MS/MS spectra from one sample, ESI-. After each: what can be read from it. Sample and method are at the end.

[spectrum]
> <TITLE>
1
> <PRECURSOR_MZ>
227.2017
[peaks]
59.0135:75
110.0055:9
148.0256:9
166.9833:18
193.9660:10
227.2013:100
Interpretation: C14H27O2-; most likely C14H28O2 as [M-H]-. No structure assigned. Retention time: 20.9 min. Collision energy 35.
Ranked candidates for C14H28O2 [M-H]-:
Dodecyl acetate, CCCCCCCCCCCCOC(C)=O, p=25%
other, p=75%
Annotated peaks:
59.0135 = C2H3O2-
227.2013 = C14H27O2- (precursor)

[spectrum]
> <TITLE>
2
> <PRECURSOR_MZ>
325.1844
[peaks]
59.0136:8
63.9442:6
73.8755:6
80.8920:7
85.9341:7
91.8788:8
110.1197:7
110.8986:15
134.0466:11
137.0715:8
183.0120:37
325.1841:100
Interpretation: Tentative composition C18H29O3S-. A better scan would help confirm this. Retention time: 21.0 min. Collision energy 35.

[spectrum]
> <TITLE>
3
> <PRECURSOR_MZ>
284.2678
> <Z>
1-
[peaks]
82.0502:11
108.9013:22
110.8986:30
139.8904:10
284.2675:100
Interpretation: Tentative composition C18H35O2-. The selected precursor is its M+1 isotope peak. Retention time: 20.9 min. Collision energy 35.

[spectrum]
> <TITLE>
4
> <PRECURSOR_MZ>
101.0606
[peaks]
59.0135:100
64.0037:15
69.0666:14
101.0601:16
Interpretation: Tentative composition C5H9O2-. Retention time: 20.9 min. Collision energy 35.
Annotated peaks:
59.0135 = C2H3O2- (loss of C3H6)
101.0601 = C5H9O2- (precursor)

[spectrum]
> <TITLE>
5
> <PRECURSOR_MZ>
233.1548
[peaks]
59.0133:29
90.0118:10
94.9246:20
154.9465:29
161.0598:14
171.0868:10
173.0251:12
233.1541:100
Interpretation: Tentative composition C15H21O2-. Retention time: 21.0 min. Collision energy 35.

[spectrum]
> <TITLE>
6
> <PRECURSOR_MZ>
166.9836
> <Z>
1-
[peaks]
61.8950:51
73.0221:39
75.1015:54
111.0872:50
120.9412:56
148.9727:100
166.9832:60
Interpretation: Reads as inorganic or metal-containing ion. A better scan would help confirm this. Retention time: 20.9 min. Collision energy 35.

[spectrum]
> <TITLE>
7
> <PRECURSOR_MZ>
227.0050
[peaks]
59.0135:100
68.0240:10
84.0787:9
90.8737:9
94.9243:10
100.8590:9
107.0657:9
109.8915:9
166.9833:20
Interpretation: Tentative formulas, best first: C6H11O5S2- (40% of fragment height). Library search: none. The spectrum may be mixed. Retention time: 20.9 min. Collision energy 35.

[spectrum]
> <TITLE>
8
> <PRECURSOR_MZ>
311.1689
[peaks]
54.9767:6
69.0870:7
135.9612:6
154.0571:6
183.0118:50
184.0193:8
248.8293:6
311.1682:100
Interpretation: Tentative composition C17H27O3S-. Retention time: 20.9 min. Collision energy 35.
Ranked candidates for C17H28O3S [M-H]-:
4-undecan-3-ylbenzenesulfonic acid, CCCCCCCCC(CC)c1ccc(S(=O)(=O)O)cc1, p=16%
C11-LAS, CCCCCCC(CCCC)c1ccc(S(=O)(=O)O)cc1, p=6%
4-undecylbenzenesulfonic acid, CCCCCCCCCCCc1ccc(S(=O)(=O)O)cc1, p=5%
4-undecan-2-ylbenzenesulfonic acid, CCCCCCCCCC(C)c1ccc(S(=O)(=O)O)cc1, p=4%
other, p=69%
Annotated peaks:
183.0118 = C8H7O3S-
184.0193 = C8H8O3S-•
311.1682 = C17H27O3S- (precursor)

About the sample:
Organism: Vibrio cholerae
Instrument: Thermo Fusion Orbitrap
Sample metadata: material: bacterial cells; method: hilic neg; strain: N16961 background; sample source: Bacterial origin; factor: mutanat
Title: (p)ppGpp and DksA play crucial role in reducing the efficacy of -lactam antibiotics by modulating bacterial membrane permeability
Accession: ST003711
